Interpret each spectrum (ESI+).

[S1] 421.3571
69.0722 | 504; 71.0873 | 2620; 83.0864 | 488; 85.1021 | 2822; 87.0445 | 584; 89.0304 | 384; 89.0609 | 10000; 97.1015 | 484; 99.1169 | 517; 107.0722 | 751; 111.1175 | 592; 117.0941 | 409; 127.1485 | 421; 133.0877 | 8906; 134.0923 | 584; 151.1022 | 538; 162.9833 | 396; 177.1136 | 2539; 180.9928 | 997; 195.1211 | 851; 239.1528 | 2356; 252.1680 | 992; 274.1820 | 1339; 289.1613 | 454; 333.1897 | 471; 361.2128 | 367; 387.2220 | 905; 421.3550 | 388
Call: Likely formula C23H48O6 ([M+H]+, ion C23H49O6+). A better scan would help confirm this. Retention time: 7.4 min.
Peak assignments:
71.0873 C5H11+
83.0864 C6H11+
85.1021 C6H13+
87.0445 C4H7O2+
97.1015 C7H13+
99.1169 C7H15+
107.0722 C4H11O3+
111.1175 C8H15+
127.1485 C9H19+
195.1211 C8H19O5+
421.3550 precursor
Possible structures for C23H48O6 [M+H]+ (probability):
30% 2-[2-[2-[2-(2-tridecoxyethoxy)ethoxy]ethoxy]ethoxy]ethanol, CCCCCCCCCCCCCOCCOCCOCCOCCOCCO
3% CC(C)CC(C)CC(C)CC(C)COCCOCCOCCOCCOCCO
67% not listed

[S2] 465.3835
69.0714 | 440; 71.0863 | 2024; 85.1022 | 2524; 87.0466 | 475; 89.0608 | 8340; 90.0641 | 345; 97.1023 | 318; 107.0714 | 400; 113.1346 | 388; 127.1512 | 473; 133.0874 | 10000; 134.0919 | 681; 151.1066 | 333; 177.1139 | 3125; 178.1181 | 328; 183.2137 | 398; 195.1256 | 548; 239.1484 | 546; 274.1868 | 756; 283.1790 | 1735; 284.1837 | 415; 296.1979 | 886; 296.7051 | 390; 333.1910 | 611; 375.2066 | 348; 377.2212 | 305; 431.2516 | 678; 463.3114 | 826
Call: Likely formula C25H52O7 ([M+H]+, ion C25H53O7+). A better scan would help confirm this. Retention time: 7.4 min.
Peak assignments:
69.0714 C5H9+
71.0863 C5H11+
85.1022 C6H13+
107.0714 C4H11O3+
239.1484 C10H23O6+
283.1790 C12H27O7+
Possible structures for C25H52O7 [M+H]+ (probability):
34% CCCCCCCCCCCCCOCCOCCOCCOCCOCCOCCO
4% CC(C)CCCCCCCCCCOCCOCCOCCOCCOCCOCCO
62% not listed

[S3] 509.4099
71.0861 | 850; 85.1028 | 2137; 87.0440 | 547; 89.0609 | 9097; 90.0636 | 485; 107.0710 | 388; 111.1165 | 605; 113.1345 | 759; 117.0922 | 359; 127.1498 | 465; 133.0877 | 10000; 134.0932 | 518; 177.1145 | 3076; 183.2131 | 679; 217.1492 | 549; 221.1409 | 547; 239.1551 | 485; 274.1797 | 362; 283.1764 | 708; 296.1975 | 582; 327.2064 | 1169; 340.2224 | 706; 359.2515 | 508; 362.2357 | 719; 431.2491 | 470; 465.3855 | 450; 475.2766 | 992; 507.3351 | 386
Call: Likely formula C27H56O8 ([M+H]+, ion C27H57O8+). A better scan would help confirm this. Retention time: 7.4 min.
Peak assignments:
71.0861 C5H11+
85.1028 C6H13+
87.0440 C4H7O2+
111.1165 C8H15+
113.1345 C8H17+
127.1498 C9H19+
183.2131 C13H27+
283.1764 C12H27O7+
Possible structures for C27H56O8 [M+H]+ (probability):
10% CCCCCCCCCCCCCOCCOCCOCCOCCOCCOCCOCCO
8% CC(C)CCCCCCCCCCOCCOCCOCCOCCOCCOCCOCCO
82% not listed

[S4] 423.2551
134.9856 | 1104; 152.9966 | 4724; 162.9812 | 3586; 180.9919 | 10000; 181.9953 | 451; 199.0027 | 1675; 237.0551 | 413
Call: Tentatively dibutyl 2-dibutoxyphosphorylbutanedioate, CCCCOC(=O)CC(C(=O)OCCCC)P(=O)(OCCCC)OCCCC (C20H39O7P, [M+H]+). A better scan would help confirm this. Retention time: 7.5 min.
Peak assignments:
134.9856 C3H4O4P+
152.9966 C3H6O5P+
162.9812 C4H4O5P+
180.9919 C4H6O6P+
237.0551 C8H14O6P+
Possible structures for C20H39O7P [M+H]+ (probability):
54% dibutyl 2-dibutoxyphosphorylbutanedioate, CCCCOC(=O)CC(C(=O)OCCCC)P(=O)(OCCCC)OCCCC
46% not listed

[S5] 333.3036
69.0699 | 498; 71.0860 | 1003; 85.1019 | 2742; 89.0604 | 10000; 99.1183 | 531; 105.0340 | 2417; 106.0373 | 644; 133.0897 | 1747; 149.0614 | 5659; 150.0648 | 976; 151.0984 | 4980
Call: Tentative composition C19H41O4+. A better scan would help confirm this. Retention time: 7.6 min.
Peak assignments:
69.0699 C5H9+
71.0860 C5H11+
85.1019 C6H13+
99.1183 C7H15+
151.0984 C6H15O4+
Possible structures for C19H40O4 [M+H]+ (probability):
27% 2-[2-(2-tridecoxyethoxy)ethoxy]ethanol, CCCCCCCCCCCCCOCCOCCOCCO
4% 2-[2-[2-(11-methyldodecoxy)ethoxy]ethoxy]ethanol, CC(C)CCCCCCCCCCOCCOCCOCCO
69% not listed

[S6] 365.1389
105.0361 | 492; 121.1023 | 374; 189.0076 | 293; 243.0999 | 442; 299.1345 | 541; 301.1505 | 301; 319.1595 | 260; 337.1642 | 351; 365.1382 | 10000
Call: Tentative composition C20H22NaO5+. A better scan would help confirm this. Retention time: 7.7 min.

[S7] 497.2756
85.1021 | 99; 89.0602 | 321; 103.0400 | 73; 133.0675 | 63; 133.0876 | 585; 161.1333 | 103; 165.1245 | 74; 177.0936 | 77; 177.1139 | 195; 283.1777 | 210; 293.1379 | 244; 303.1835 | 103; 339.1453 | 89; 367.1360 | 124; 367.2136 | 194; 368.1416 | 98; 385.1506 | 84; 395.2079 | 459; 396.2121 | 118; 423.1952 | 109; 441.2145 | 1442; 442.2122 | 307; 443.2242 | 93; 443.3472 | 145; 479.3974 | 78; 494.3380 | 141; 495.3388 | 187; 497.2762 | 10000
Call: Tentative composition C24H42NaO9+. Retention time: 7.7 min.
Peak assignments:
85.1021 C6H13+
89.0602 C4H9O2+
103.0400 C4H7O3+
133.0876 C6H13O3+
161.1333 C12H17+
165.1245 C9H18NaO+
177.1139 C8H17O4+
283.1777 C12H27O7+
293.1379 C14H22NaO5+
303.1835 C15H27O6+
339.1453 C15H24NaO7+
367.1360 C16H24NaO8+
385.1506 C16H26NaO9+
423.1952 C20H32NaO8+ loss of C4H10O
441.2145 C20H34NaO9+ loss of C4H8
497.2762 precursor

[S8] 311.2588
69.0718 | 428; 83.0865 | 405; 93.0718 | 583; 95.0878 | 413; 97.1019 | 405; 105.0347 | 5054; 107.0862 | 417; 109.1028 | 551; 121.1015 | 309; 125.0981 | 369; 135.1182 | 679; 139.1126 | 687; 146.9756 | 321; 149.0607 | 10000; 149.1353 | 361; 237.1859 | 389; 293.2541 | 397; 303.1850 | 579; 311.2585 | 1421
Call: Formula candidates: C19H35O3+ (80% of fragment height). Under C19H35O3+: fragment formulas: 139.1126 C9H15O+, 135.1182 C10H15+, 109.1028 C8H13+, 107.0862 C8H11+, 105.0347 C7H5O+, 97.1019 C7H13+, 93.0718 C7H9+, 83.0865 C6H11+, 69.0718 C5H9+. Retention time: 7.7 min.

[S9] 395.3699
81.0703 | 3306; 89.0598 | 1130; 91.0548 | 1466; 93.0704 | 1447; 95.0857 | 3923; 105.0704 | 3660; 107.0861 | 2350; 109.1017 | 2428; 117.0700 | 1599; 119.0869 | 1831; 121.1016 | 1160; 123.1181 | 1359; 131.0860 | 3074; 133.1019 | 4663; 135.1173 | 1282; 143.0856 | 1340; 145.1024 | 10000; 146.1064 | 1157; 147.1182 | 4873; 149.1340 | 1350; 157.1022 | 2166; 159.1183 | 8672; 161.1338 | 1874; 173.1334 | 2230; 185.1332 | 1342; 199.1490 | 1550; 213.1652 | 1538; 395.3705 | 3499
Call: Likely formula C29H50O2 ([M+H-2H2O]+, ion C29H47+). Likely class: Steroids and steroid derivatives. Retention time: 7.8 min.
Peak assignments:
81.0703 C6H9+
91.0548 C7H7+
93.0704 C7H9+
95.0857 C7H11+
105.0704 C8H9+
107.0861 C8H11+
109.1017 C8H13+
117.0700 C9H9+
119.0869 C9H11+
121.1016 C9H13+
123.1181 C9H15+
131.0860 C10H11+
133.1019 C10H13+
135.1173 C10H15+
143.0856 C11H11+
145.1024 C11H13+
147.1182 C11H15+
149.1340 C11H17+
157.1022 C12H13+
159.1183 C12H15+
161.1338 C12H17+
173.1334 C13H17+
185.1332 C14H17+
199.1490 C15H19+
213.1652 C16H21+
395.3705 precursor

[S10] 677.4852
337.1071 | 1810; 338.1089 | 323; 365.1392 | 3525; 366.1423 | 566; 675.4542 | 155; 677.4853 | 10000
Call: Tentative composition C34H70NaO11+. This ion alone may not settle the call. Retention time: 7.8 min.

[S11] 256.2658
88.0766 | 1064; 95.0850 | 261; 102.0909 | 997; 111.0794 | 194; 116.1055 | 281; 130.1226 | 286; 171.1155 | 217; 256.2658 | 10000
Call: Likely Palmitamide, CCCCCCCCCCCCCCCC(N)=O or a close isomer (C16H33NO, [M+H]+). Retention time: 7.8 min.
Peak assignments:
88.0766 C4H10NO+
95.0850 C7H11+
102.0909 C5H12NO+
111.0794 C7H11O+
116.1055 C6H14NO+
130.1226 C7H16NO+
256.2658 precursor
Possible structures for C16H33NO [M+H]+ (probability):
76% Palmitamide, CCCCCCCCCCCCCCCC(N)=O
24% not listed

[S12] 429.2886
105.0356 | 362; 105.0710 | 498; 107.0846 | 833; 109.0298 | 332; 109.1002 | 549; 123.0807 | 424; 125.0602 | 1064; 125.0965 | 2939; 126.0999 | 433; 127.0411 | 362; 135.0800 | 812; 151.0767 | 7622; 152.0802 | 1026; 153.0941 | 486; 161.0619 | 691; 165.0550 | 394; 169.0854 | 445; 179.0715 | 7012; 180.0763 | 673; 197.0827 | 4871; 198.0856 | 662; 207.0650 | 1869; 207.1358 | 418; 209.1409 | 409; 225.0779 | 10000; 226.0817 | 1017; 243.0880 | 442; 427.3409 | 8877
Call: Likely formula C23H40O7 ([M+H]+, ion C23H41O7+). A better scan would help confirm this. Retention time: 7.9 min.
Peak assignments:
105.0710 C8H9+
107.0846 C8H11+
109.1002 C8H13+
123.0807 C8H11O+
125.0602 C7H9O2+
125.0965 C8H13O+
135.0800 C9H11O+
151.0767 C9H11O2+
161.0619 C10H9O2+
169.0854 C9H13O3+
179.0715 C10H11O3+
197.0827 C10H13O4+
207.0650 C11H11O4+
209.1409 C9H21O5+
225.0779 C11H13O5+
243.0880 C11H15O6+

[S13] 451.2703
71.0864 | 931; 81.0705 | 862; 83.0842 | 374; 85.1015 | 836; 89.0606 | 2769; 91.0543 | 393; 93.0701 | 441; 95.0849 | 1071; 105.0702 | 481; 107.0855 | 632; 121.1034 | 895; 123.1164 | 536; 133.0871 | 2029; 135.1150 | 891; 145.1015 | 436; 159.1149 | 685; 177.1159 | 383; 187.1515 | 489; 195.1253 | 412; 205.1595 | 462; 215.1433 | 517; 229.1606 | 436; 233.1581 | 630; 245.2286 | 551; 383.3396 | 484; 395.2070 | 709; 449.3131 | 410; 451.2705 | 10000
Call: Tentative composition C23H40NaO7+. This ion alone may not settle the call. Retention time: 7.9 min.
Peak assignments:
71.0864 C5H11+
81.0705 C6H9+
83.0842 C6H11+
85.1015 C6H13+
89.0606 C4H9O2+
91.0543 C7H7+
93.0701 C7H9+
105.0702 C8H9+
107.0855 C8H11+
133.0871 C6H13O3+
145.1015 C11H13+
195.1253 C8H19O5+
205.1595 C14H21O+
229.1606 C16H21O+
245.2286 C18H29+
395.2070 C19H32NaO7+ loss of C4H8
451.2705 precursor

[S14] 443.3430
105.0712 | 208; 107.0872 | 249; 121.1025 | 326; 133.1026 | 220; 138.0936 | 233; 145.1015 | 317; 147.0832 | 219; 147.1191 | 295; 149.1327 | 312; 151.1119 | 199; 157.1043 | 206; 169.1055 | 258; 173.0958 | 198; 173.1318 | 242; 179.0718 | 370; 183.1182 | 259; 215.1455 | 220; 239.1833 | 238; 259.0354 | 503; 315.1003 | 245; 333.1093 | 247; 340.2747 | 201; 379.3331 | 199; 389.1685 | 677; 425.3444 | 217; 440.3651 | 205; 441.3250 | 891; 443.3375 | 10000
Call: Low-mass fragments fit 121.1025 C9H13+, 107.0872 C8H11+. Retention time: 8.0 min.

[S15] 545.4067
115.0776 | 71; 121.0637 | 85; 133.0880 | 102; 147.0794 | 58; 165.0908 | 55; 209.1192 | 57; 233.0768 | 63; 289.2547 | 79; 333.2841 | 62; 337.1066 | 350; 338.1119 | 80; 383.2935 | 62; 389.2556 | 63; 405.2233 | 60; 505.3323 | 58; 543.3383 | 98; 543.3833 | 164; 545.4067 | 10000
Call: Tentative composition C28H58NaO8+. This ion alone may not settle the call. Retention time: 8.0 min.

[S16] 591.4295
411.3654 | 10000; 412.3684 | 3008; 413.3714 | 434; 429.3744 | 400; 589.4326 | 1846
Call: Likely formula C35H58O7 ([M+H]+, ion C35H59O7+). A better scan would help confirm this. Retention time: 8.0 min.
Peak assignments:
411.3654 C29H47O+
Possible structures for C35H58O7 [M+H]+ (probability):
38% CCC(CCC(C)C1CCC2C3C(=O)C=C4CC(OC5OC(CO)C(O)C(O)C5O)CCC4(C)C3CCC12C)C(C)C
62% not listed

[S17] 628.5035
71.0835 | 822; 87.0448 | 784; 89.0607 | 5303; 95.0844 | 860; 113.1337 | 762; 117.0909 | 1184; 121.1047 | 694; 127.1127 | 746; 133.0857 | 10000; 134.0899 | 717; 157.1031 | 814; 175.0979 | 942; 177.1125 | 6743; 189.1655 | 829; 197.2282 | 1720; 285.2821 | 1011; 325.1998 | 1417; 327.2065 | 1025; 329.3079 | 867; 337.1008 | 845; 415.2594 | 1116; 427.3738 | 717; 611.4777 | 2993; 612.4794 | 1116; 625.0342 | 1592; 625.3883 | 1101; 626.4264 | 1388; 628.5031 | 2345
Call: Likely formula C32H66O10 ([M+NH4]+, ion C32H70NO10+). A better scan would help confirm this. Retention time: 8.1 min.
Peak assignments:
87.0448 C4H7O2+
89.0607 C4H9O2+
95.0844 C7H11+
113.1337 C8H17+
117.0909 C6H13O2+
127.1127 C8H15O+
133.0857 C6H13O3+
157.1031 C12H13+
175.0979 C8H15O4+
177.1125 C8H17O4+
189.1655 C14H21+
197.2282 C14H29+
285.2821 C18H37O2+
325.1998 C18H29O5+
329.3079 C20H41O3+
415.2594 C18H39O10+
611.4777 C32H67O10+ loss of NH3
628.5031 precursor
Possible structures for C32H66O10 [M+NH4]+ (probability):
35% CCCCCCCCCCCCCCOCCOCCOCCOCCOCCOCCOCCOCCOCCO
4% CCCCCCCCOCCOCCOCCOCCOCCOCCOCCOCCOCCOCCCCCC
4% CCCCCCCOCCOCCOCCOCCOCCOCCOCCOCCOCCOCCCCCCC
57% not listed

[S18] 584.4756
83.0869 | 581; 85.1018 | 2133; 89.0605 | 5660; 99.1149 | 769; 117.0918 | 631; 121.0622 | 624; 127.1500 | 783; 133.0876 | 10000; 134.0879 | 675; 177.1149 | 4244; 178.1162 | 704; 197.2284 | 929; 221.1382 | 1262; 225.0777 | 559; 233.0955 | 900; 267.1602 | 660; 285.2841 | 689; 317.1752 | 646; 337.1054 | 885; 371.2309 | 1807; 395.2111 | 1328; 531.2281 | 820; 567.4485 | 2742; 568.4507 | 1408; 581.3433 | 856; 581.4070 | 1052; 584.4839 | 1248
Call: Tentative composition C30H66NO9+. A better scan would help confirm this. Retention time: 8.1 min.
Peak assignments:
83.0869 C6H11+
85.1018 C6H13+
89.0605 C4H9O2+
117.0918 C6H13O2+
127.1500 C9H19+
133.0876 C6H13O3+
197.2284 C14H29+
221.1382 C10H21O5+
267.1602 C15H23O4+
371.2309 C16H35O9+
567.4485 C30H63O9+ loss of NH3

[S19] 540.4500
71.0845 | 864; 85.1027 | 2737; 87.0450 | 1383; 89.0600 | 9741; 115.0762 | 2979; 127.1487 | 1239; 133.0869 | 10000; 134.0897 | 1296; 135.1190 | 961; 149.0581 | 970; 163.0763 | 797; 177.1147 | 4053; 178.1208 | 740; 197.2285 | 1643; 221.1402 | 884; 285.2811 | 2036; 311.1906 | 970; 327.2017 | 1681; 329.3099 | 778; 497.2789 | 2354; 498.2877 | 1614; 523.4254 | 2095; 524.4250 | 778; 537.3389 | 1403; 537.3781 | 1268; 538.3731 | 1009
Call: Composition C28H62NO8+; not identified further. Likely class: Organooxygen compounds. A better scan would help confirm this. Retention time: 8.1 min.
Peak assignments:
71.0845 C5H11+
85.1027 C6H13+
87.0450 C4H7O2+
115.0762 C6H11O2+
127.1487 C9H19+
149.0581 C9H9O2+
163.0763 C10H11O2+
197.2285 C14H29+
285.2811 C18H37O2+
327.2017 C14H31O8+
523.4254 C28H59O8+ loss of NH3

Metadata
Organism or sample type: Homo sapiens
Mass spectrometer: maXis
Preparation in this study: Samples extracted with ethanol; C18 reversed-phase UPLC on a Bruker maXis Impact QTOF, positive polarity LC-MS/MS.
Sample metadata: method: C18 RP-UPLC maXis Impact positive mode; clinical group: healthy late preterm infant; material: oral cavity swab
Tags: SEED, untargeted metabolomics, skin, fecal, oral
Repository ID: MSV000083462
